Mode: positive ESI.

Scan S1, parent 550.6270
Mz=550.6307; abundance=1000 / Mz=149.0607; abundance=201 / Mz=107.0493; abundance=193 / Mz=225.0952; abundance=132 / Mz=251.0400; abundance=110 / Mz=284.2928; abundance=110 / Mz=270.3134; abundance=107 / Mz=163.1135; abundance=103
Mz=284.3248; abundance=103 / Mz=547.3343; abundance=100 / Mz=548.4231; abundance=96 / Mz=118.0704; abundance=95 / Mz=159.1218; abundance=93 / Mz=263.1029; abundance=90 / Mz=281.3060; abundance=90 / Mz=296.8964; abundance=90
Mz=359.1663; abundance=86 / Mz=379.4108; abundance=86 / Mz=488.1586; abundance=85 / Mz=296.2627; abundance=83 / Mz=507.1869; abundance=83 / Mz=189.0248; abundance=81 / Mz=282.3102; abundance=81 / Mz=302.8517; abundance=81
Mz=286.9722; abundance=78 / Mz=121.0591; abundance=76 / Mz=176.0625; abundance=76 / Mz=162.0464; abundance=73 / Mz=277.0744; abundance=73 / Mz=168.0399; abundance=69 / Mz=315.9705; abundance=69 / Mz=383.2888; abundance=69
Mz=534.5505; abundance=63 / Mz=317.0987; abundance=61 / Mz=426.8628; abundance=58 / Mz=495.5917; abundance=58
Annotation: Ion formula probably C38H80N+. tR 3.5 min.

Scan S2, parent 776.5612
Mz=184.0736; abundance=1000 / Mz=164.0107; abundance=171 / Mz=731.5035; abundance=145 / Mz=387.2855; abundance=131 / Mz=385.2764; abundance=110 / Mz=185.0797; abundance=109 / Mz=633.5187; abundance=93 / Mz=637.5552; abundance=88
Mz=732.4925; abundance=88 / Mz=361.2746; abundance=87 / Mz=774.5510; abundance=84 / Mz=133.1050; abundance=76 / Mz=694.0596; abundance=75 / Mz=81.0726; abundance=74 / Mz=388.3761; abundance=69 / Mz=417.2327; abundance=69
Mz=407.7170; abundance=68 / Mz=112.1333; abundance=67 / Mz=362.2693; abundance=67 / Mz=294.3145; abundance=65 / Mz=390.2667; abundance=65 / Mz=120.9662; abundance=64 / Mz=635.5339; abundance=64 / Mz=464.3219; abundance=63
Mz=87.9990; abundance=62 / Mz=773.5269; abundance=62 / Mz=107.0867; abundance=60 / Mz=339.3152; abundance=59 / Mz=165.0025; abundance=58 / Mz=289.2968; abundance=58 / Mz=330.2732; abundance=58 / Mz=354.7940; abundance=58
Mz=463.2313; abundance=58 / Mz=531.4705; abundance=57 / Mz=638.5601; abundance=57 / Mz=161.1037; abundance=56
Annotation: Ion formula probably C45H79NO7P+. Likely class: Glycerophospholipids. (p = 0.57). tR 2.6 min.
Peaks:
- 164.0107 = C4H7NO4P+
- 294.3145 = C20H40N+
- 361.2746 = C23H37O3+
- 362.2693 = C22H36NO3+
- 388.3761 = C23H50NO3+
- 637.5552 = C43H73O3+
- 731.5035 = C43H72O7P+ (C2H7N lost)
- 732.4925 = C42H71NO7P+ (C3H8 lost)

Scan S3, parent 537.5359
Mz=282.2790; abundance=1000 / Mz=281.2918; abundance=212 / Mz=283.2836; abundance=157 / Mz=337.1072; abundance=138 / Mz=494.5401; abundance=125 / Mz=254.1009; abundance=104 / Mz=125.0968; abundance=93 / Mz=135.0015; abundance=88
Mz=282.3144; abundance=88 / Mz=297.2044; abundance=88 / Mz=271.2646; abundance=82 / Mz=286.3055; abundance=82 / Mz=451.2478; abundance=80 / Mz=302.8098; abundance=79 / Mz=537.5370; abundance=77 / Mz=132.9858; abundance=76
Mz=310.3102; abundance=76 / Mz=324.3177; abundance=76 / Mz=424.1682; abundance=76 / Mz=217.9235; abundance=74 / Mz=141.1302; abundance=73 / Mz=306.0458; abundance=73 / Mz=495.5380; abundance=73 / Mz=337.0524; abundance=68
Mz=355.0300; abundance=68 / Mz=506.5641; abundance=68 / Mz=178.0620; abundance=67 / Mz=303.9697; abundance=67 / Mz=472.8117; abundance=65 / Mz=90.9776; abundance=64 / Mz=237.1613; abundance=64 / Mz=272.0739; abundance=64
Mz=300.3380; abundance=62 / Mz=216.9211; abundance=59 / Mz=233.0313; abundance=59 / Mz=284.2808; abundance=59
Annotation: Ion formula probably C34H69N2O2+. (p = 0.59). tR 3.4 min.
Peaks:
- 125.0968 = C8H13O+
- 271.2646 = C17H35O2+
- 282.2790 = C18H36NO+
- 282.3144 = C19H40N+
- 310.3102 = C20H40NO+
- 537.5370 = precursor
Chance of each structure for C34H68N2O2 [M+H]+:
- 26% N-[2-(hexadecanoylamino)ethyl]hexadecanamide, CCCCCCCCCCCCCCCC(=O)NCCNC(=O)CCCCCCCCCCCCCCC
- 5% 2-hexyl-N-[2-(2-hexyldecanoylamino)ethyl]decanamide, CCCCCCCCC(CCCCCC)C(=O)NCCNC(=O)C(CCCCCC)CCCCCCCC
- 69% something else

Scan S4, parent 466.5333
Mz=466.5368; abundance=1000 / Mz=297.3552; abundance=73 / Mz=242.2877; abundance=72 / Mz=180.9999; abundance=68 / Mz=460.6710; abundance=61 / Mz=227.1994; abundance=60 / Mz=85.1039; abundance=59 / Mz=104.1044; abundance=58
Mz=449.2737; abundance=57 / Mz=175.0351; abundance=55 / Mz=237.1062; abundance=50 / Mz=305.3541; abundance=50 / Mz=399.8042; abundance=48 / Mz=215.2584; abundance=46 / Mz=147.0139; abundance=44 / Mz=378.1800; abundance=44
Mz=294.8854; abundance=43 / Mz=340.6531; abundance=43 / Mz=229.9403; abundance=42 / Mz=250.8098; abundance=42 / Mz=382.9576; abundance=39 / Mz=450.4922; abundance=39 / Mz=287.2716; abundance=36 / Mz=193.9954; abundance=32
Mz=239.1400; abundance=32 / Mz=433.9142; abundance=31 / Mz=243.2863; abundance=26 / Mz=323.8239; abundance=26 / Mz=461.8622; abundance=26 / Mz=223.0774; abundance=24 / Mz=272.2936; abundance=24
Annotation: Ion formula probably C32H68N+. A better scan would help confirm this. tR 2.2 min.

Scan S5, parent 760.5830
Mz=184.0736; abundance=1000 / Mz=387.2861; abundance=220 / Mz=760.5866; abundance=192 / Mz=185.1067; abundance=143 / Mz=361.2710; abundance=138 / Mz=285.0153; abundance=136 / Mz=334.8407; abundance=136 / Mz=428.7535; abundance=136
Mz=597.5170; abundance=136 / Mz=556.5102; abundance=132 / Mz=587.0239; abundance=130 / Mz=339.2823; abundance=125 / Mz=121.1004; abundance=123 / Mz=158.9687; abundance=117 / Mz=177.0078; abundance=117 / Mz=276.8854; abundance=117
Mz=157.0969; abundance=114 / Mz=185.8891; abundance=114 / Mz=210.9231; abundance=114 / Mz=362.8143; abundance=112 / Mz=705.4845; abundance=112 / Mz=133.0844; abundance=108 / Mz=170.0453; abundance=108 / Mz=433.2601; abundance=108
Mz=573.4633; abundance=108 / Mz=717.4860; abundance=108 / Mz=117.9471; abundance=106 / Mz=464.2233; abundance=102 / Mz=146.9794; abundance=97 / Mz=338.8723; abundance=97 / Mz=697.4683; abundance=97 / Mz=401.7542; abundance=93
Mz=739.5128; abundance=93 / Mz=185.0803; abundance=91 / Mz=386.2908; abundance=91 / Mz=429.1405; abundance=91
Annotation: Likely the lipid PC 34:1 (C42H82NO8P, [M+H]+). tR 3.7 min.

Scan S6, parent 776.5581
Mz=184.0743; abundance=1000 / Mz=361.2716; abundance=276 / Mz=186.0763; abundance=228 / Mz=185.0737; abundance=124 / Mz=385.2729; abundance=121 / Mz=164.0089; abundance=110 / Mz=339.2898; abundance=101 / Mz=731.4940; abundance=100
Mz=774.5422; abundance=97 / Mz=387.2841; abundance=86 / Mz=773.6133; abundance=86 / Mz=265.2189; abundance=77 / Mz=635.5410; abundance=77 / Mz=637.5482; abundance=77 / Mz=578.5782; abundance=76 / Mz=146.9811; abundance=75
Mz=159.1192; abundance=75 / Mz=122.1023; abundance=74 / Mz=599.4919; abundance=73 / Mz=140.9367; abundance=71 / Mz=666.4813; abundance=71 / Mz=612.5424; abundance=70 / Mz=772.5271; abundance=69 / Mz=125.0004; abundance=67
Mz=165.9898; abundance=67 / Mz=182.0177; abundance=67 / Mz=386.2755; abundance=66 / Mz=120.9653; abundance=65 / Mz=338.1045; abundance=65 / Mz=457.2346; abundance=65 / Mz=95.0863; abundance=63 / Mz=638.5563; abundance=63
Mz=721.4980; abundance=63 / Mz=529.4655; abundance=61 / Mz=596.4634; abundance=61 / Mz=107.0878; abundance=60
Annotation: Ion formula probably C45H79NO7P+. Likely class: Glycerophospholipids. (p = 0.74). tR 2.4 min.
Peaks:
- 95.0863 = C7H11+
- 125.0004 = C2H6O4P+
- 165.9898 = C3H5NO5P+
- 339.2898 = C21H39O3+
- 361.2716 = C23H37O3+
- 457.2346 = C23H38O7P+
- 635.5410 = C43H71O3+
- 666.4813 = C38H69NO6P+

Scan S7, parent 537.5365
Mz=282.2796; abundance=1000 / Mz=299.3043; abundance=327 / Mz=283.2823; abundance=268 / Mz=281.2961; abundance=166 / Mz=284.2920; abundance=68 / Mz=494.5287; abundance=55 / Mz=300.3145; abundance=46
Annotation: Ion formula probably C34H69N2O2+. A better scan would help confirm this. (p = 0.72). tR 3.4 min.
Peaks:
- 281.2961 = C18H37N2+
- 282.2796 = C18H36NO+
- 299.3043 = C18H39N2O+
- 494.5287 = C33H68NO+ (HNCO lost)
Chance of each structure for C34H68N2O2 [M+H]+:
- 24% N-[2-(hexadecanoylamino)ethyl]hexadecanamide, CCCCCCCCCCCCCCCC(=O)NCCNC(=O)CCCCCCCCCCCCCCC
- 76% something else

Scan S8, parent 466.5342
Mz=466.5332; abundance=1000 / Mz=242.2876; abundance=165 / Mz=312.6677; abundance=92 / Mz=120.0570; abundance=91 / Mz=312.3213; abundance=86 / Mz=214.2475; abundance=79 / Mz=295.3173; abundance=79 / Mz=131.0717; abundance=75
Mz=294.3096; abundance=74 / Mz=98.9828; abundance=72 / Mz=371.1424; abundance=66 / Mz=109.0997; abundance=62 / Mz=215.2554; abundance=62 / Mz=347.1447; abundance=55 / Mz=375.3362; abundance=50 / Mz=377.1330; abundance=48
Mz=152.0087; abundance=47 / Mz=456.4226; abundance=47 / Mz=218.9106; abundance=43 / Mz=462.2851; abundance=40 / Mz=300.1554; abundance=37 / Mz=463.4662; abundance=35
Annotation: Ion formula probably C32H68N+. A better scan would help confirm this. tR 1.9 min.

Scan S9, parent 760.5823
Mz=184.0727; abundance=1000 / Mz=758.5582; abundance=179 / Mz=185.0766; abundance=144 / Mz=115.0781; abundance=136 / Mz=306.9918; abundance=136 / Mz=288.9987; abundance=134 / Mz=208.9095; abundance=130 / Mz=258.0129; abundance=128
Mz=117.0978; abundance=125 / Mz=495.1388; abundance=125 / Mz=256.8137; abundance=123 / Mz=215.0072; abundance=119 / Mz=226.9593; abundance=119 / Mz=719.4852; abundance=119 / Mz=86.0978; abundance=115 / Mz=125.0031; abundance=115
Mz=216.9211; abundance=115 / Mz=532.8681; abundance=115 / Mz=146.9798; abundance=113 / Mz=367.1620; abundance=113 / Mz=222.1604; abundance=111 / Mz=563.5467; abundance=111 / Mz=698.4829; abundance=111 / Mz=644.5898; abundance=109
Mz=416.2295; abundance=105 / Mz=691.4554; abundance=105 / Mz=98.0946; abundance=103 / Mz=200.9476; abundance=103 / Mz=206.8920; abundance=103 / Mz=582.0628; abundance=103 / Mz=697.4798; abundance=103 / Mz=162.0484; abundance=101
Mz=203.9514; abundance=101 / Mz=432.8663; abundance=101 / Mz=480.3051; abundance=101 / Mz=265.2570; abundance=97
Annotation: Ion C42H83NO8P+, likely [M+H]+ of C42H82NO8P; structure open. tR 3.9 min.

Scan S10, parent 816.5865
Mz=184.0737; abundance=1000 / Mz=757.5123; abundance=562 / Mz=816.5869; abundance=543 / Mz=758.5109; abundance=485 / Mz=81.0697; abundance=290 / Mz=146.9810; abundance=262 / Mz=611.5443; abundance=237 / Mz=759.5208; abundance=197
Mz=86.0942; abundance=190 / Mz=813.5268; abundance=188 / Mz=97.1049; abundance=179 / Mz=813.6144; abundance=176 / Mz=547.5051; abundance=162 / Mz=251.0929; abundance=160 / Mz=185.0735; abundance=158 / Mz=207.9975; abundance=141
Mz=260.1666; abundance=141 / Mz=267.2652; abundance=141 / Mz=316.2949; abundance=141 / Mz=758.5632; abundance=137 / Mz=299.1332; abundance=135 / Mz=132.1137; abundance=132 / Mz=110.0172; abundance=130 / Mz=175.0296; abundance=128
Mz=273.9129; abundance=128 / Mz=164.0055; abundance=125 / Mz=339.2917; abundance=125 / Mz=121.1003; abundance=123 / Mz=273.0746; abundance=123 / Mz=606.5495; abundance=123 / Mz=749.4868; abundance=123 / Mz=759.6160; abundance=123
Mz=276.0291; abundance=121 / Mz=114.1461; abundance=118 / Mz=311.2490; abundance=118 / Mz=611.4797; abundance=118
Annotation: Precursor loses C3H9N to 757.5123. Fragments with one fitting formula: 132.1137 C5H14N3O+, 81.0697 C6H9+. tR 2.5 min.

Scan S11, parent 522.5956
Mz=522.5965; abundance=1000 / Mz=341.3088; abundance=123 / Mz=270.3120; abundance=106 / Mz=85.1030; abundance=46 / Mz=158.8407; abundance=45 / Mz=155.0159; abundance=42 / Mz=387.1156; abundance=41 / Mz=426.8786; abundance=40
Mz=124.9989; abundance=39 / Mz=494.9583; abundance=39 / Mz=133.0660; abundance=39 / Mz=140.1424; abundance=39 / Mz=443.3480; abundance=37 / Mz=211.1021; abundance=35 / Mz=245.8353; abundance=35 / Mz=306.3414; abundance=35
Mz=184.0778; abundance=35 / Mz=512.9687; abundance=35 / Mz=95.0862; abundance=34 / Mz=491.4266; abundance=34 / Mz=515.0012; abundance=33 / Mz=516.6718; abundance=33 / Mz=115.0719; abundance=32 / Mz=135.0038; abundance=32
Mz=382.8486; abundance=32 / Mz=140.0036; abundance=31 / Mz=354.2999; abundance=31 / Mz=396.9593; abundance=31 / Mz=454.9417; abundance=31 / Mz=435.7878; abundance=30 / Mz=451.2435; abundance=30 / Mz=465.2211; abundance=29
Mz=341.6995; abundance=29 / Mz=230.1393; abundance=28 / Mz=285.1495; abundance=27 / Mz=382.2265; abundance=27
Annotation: Ion formula probably C36H76N+. tR 1.9 min.

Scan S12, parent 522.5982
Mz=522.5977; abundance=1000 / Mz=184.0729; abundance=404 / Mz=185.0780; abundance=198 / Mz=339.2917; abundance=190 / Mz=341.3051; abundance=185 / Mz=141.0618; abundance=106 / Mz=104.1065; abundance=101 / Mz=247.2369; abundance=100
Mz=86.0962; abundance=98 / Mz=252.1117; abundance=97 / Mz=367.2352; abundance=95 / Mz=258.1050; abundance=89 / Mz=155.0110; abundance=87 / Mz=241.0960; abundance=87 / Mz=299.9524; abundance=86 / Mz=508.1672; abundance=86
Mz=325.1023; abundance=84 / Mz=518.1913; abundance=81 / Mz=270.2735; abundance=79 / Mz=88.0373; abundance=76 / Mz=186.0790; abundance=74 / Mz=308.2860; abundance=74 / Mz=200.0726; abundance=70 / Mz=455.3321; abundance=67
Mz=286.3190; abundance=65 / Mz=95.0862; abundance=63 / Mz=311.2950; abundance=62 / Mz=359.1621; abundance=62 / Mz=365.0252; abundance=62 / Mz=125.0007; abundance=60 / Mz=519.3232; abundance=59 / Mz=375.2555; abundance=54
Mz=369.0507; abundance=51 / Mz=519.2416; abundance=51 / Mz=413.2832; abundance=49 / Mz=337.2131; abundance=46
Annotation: Fragments with one fitting formula: 104.1065 C5H14NO+, 95.0862 C7H11+, 86.0962 C5H12N+. Commonly read as 104.1065 (choline), though other structures fit. tR 1.7 min.

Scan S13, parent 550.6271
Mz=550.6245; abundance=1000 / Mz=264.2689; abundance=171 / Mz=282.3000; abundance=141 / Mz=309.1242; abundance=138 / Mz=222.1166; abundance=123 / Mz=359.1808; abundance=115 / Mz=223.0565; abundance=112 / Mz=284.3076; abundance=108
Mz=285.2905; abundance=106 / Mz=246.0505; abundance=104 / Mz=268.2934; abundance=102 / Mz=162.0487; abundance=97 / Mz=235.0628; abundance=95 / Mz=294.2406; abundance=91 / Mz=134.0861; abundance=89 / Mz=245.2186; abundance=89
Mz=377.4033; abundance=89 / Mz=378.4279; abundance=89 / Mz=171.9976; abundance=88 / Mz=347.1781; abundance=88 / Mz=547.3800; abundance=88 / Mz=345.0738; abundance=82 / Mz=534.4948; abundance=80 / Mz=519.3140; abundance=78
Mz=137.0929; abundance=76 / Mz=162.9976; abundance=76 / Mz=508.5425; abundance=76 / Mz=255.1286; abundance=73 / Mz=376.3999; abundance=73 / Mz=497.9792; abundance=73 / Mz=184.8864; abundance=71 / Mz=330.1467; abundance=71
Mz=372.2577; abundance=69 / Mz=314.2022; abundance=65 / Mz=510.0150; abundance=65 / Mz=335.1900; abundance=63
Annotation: Ion formula probably C38H80N+. tR 2.8 min.

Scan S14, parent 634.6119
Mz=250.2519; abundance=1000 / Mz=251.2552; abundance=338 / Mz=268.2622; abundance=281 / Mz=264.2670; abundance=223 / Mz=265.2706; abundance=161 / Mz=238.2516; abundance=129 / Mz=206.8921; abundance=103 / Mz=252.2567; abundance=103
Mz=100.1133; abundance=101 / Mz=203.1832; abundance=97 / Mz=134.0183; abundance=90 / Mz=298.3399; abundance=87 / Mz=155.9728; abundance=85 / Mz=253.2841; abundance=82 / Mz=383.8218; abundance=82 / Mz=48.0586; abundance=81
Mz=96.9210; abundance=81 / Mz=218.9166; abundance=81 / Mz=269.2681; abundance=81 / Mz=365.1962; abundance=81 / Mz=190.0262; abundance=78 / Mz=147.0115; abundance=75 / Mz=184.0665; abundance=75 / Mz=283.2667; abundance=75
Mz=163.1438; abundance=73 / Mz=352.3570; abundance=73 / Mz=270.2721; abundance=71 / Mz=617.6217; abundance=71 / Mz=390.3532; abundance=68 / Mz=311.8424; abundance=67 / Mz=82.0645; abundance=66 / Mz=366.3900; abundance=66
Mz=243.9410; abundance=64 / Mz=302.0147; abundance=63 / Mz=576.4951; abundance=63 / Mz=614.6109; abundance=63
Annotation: Likely the lipid Cer 41:2;O2 (C41H79NO3, [M+H]+). (p = 0.74). tR 3.5 min.
Peaks:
- 82.0645 = C5H8N+
- 238.2516 = C16H32N+
- 250.2519 = C17H32N+
- 264.2670 = C18H34N+
- 268.2622 = C17H34NO+
- 352.3570 = C23H46NO+

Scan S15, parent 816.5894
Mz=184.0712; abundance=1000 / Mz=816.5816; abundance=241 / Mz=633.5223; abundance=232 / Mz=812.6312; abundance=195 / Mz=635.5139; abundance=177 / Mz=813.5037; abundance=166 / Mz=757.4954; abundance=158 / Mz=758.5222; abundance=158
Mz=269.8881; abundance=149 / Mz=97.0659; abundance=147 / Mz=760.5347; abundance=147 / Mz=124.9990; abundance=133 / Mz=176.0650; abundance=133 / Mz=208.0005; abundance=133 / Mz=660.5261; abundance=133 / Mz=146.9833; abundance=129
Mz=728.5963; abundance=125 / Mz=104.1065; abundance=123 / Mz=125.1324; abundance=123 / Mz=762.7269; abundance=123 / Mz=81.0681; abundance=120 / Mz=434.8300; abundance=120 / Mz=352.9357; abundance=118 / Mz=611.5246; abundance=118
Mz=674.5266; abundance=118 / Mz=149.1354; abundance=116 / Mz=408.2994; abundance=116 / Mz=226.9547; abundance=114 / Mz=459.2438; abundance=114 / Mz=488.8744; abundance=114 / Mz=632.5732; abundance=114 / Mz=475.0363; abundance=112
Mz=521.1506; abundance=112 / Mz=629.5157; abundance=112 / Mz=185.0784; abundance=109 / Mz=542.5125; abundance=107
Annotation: Ion formula probably C46H84NNaO7P+. This ion alone may not settle the call. (p = 0.55). tR 3.0 min.
Peaks:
- 97.0659 = C6H9O+
- 104.1065 = C5H14NO+
- 125.1324 = C9H17+
- 185.0784 = C7H14NaO4+
- 542.5125 = C33H68NO4+
- 758.5222 = C43H76NaO7P+•
- 816.5816 = precursor

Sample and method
MS platform: maXis
Sample: run type: blank; method: C18 reversed-phase, positive ESI, maXis qTOF
Title: Cross Sectional CF Sputum Samples
Accession: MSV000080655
